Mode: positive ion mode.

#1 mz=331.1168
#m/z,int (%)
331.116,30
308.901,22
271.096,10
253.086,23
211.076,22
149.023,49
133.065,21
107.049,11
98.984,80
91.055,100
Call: Ion formula probably C18H19O6+. (p = 0.76). Retention time: 8.5 min.
Peaks:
331.116 = precursor
271.096 = C16H15O4+ (loss of C2H4O2)
253.086 = C16H13O3+ (loss of C2H6O3)
211.076 = C14H11O2+
149.023 = C8H5O3+
133.065 = C9H9O+
107.049 = C7H7O+
91.055 = C7H7+
Chance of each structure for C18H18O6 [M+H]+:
methyl 4-[2-(4-methoxycarbonylphenoxy)ethoxy]benzoate, COC(=O)c1ccc(OCCOc2ccc(C(=O)OC)cc2)cc1, p=0.14
2,3-bis(phenylmethoxy)butanedioic acid, O=C(O)C(OCc1ccccc1)C(OCc1ccccc1)C(=O)O, p=0.05
other, p=0.81

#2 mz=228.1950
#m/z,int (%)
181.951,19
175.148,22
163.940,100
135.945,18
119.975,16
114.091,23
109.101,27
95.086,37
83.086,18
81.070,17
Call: Ion formula C13H26NO2+; adduct and structure open. Some main peaks are unassigned, so the spectrum may be mixed. Retention time: 8.5 min.

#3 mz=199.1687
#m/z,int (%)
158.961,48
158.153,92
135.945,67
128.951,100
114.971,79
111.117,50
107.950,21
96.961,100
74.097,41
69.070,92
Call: C12H23O2+; most likely C12H22O2 as [M+H]+. No structure assigned. Some main peaks are unassigned, so the spectrum may be mixed. Retention time: 8.7 min.

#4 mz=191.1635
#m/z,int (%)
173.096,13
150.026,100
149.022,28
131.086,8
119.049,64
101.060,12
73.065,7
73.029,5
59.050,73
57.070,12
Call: Ion formula probably C10H23O3+. Some main peaks are unassigned, so the spectrum may be mixed. Retention time: 8.6 min.

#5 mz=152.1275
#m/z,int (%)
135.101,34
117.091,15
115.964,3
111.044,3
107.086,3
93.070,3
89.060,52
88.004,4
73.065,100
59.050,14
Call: [M+NH4]+ of C6H14O3, probably 2-(2-Ethoxyethoxy)ethanol, CCOCCOCCO. (p = 0.80). Retention time: 8.7 min.
Peaks:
135.101 = C6H15O3+ (loss of NH3)
117.091 = C6H13O2+ (loss of H2O + NH3)
89.060 = C4H9O2+ (loss of C2H9NO)
73.065 = C4H9O+ from *CCOCC
59.050 = C3H7O+ (loss of C3H11NO2)
Chance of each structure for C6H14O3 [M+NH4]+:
2-(2-Ethoxyethoxy)ethanol, CCOCCOCCO, p=0.80
other, p=0.20

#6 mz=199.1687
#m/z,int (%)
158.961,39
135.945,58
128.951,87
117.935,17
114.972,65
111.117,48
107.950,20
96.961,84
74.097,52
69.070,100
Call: C12H23O2+; most likely C12H22O2 as [M+H]+. No structure assigned. Some main peaks are unassigned, so the spectrum may be mixed. Retention time: 8.5 min.

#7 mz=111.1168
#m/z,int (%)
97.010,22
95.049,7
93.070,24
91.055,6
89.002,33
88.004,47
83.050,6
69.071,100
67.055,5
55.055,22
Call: Ion formula C8H15+; adduct and structure open. Retention time: 8.6 min.

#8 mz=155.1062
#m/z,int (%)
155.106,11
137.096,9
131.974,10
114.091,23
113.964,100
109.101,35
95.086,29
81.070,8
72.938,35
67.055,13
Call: C9H15O2+; most likely C9H14O2 as [M+H]+. No structure assigned. Some main peaks are unassigned, so the spectrum may be mixed. Retention time: 8.6 min.

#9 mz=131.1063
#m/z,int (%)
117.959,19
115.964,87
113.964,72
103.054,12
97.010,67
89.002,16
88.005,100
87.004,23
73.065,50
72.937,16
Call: C7H15O2+; most likely C7H14O2 as [M+H]+. No structure assigned. Some main peaks are unassigned, so the spectrum may be mixed. Retention time: 8.7 min.

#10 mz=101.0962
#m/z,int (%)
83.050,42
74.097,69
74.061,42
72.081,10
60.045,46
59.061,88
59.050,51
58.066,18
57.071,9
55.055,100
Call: C6H13O+; most likely C6H12O as [M+H]+. No structure assigned. Retention time: 8.5 min.

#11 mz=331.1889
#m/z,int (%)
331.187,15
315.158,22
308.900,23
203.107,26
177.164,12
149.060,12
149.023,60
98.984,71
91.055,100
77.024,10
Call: Ion formula probably C20H27O4+. (p = 0.53). Retention time: 8.8 min.
Peaks:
331.187 = precursor
315.158 = C19H23O4+ (loss of CH4)
203.107 = C13H15O2+
177.164 = C13H21+
149.060 = C9H9O2+
149.023 = C8H5O3+
91.055 = C7H7+
77.024 = C2H5O3+
Chance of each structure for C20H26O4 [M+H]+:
Carnosol, CC(C)c1cc2c(c(O)c1O)C13CCCC(C)(C)C1CC2OC3=O, p=0.36
15-Hydroxy-7-oxodehydroabietic acid, CC(C)(O)c1ccc2c(c1)C(=O)CC1C(C)(C(=O)O)CCCC21C, p=0.04
other, p=0.60

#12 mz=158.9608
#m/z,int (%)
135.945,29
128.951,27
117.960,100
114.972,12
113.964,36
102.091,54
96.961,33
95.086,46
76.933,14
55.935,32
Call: Likely inorganic or metal-containing ion. (p = 0.80). Retention time: 8.6 min.

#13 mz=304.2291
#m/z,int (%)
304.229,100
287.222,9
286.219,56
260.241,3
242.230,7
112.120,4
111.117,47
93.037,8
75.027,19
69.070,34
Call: Precursor loses H2O to 286.219. Formula candidates: C16H34NO2S+, score 0.61. The first would be C16H33NO2S as [M+H]+. Under C16H34NO2S+: main product ions: 286.219 C16H32NOS+, 260.241 C15H34NS+, 111.117 C8H15+, 93.037 C3H9OS+, 75.027 C3H7S+, 69.070 C5H9+. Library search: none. Retention time: 8.7 min.

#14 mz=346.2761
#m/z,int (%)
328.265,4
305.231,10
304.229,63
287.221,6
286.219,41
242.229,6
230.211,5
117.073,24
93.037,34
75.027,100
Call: Precursor loses C3H6 to 304.229. Formula candidates: C19H40NO2S+, score 0.29. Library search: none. Retention time: 8.8 min.

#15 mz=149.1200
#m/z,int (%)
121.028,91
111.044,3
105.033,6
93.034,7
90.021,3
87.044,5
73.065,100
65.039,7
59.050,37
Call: No confident formula. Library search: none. Retention time: 8.7 min.

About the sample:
Organisms in the study include: Bacteria, Fungi
Acquired on: Q Exactive Plus
This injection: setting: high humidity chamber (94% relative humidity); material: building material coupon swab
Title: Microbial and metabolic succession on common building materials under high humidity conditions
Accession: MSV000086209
